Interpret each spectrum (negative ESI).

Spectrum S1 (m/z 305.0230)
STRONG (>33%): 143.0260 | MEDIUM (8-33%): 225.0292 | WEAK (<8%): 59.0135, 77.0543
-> Probably not a sample metabolite as such: salt cluster ion, C8H12O8Na3-. A better scan would help confirm this. Retention 448 s. Energy setting: 35.

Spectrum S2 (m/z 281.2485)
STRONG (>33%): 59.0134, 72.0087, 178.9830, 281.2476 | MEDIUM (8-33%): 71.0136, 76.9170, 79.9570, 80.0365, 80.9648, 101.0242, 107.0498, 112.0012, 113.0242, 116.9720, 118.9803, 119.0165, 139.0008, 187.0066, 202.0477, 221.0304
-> The ion is C18H33O2-. A better scan would help confirm this. Some main peaks are unassigned, so the spectrum may be mixed. Retention 448 s. Energy setting: 35.

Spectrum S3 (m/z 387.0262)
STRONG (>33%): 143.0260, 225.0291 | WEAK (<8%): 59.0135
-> Probably not a sample metabolite as such: salt cluster ion, C10H15O10Na4-. A better scan would help confirm this. Retention 448 s. Energy setting: 35.

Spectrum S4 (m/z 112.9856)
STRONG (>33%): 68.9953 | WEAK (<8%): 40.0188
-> [M-H]- of C2HF3O2; a weak lead is Trifluoroacetic acid, O=C(O)C(F)(F)F or something close to it. Likely class: Carboxylic acids and derivatives. Retention 450 s. Energy setting: 35.
Structure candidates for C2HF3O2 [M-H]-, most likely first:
- Trifluoroacetic acid, O=C(O)C(F)(F)F (49%)
- something else (51%)
Fragment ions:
- m/z 68.9953 CF3- loss of CO2

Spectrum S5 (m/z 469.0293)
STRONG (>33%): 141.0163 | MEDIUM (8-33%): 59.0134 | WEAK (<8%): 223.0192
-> Probably not a sample metabolite as such: salt cluster ion, C12H18O12Na5-. Retention 450 s. Energy setting: 35.

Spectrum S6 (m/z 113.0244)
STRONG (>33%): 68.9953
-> Ion C5H5O3-, likely [M-H]- of C5H6O3; structure open. Some main peaks are unassigned, so the spectrum may be mixed. The spectrum may be mixed. Retention 451 s. Energy setting: 35.

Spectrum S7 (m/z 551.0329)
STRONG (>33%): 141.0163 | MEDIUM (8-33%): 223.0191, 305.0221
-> Probably not a sample metabolite as such: salt cluster ion, C14H21O14Na6-. Retention 451 s. Energy setting: 35.

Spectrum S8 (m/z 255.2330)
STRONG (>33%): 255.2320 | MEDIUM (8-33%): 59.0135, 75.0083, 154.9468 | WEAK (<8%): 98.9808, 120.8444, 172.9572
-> Ion C16H31O2-, likely [M-H]- of C16H32O2; structure open. Retention 451 s. Energy setting: 35.

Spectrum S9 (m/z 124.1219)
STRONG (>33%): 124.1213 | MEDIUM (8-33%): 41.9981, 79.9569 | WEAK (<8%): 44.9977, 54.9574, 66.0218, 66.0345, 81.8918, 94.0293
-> Likely inorganic or metal-containing ion. A better scan would help confirm this. Retention 452 s. Energy setting: 35.

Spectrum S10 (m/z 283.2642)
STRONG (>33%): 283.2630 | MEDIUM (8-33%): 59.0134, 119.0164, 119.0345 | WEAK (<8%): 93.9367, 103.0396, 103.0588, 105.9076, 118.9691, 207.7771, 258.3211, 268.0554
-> Ion C18H35O2-, likely [M-H]- of C18H36O2; structure open. Retention 452 s. Energy setting: 35.

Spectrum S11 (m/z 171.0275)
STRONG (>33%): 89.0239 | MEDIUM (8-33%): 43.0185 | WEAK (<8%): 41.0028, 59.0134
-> [M-H+HCOONa]- of C4H8O3; best candidate, uncertain: 3-hydroxybutyric acid, CC(O)CC(=O)O. Another ion of the same compound would help confirm this. Retention 452 s. Energy setting: 35.
Fragment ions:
- m/z 89.0239 C3H5O3- loss of C2H3NaO2
- m/z 59.0134 C2H3O2-
- m/z 43.0185 C2H3O-
- m/z 41.0028 C2HO-

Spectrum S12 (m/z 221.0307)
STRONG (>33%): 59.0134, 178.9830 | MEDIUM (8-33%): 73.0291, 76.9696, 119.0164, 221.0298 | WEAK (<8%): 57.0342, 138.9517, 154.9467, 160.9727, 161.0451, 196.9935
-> Neutral losses: C3H6 to 178.9830. Fragments with one fitting formula: 73.0291 C3H5O2-, 59.0134 C2H3O2-. Formula candidates: C8H13O3S2-, score 0.34. Retention 452 s. Energy setting: 35.

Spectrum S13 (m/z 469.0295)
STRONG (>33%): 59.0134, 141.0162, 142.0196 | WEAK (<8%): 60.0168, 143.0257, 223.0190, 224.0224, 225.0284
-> Probably not a sample metabolite as such: salt cluster ion, C12H18O12Na5-. Retention 453 s. Energy setting: 35.

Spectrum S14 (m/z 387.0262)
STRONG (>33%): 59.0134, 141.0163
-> Probably not a sample metabolite as such: salt cluster ion, C10H15O10Na4-. Retention 453 s. Energy setting: 35.

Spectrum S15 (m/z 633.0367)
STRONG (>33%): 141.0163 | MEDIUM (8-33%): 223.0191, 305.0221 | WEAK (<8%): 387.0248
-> Probably not a sample metabolite as such: salt cluster ion, C16H24O16Na7-. Retention 453 s. Energy setting: 35.

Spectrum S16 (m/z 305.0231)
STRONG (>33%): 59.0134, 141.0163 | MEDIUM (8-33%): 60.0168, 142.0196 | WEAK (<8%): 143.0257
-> Probably not a sample metabolite as such: salt cluster ion, C8H12O8Na3-. Retention 454 s. Energy setting: 35.

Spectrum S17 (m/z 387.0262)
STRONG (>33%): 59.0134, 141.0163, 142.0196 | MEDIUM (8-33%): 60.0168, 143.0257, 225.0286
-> Probably not a sample metabolite as such: salt cluster ion, C10H15O10Na4-. Retention 454 s. Energy setting: 35.

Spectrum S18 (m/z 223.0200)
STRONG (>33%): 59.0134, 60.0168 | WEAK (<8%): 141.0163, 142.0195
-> Probably not a sample metabolite as such: salt cluster ion, C6H9O6Na2-. Retention 454 s. Energy setting: 35.

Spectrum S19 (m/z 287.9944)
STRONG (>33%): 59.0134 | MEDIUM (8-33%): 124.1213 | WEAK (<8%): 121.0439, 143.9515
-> Fragments with one fitting formula: 59.0134 C2H3O2-. Formula candidates: C8H8N3O5P2-, score 0.40. Retention 454 s. Energy setting: 35.

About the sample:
Species: Homo sapiens
Mass spectrometer: Thermo Orbitrap Fusion Lumos Tribrid
Material: bone marrow serum
Time: day 28 after CAR T infusion
Method: HILIC negative
Treatment: CD19 CAR T cell therapy
Clinical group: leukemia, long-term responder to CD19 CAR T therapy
Sample: sample source: Bone marrow serum
Study: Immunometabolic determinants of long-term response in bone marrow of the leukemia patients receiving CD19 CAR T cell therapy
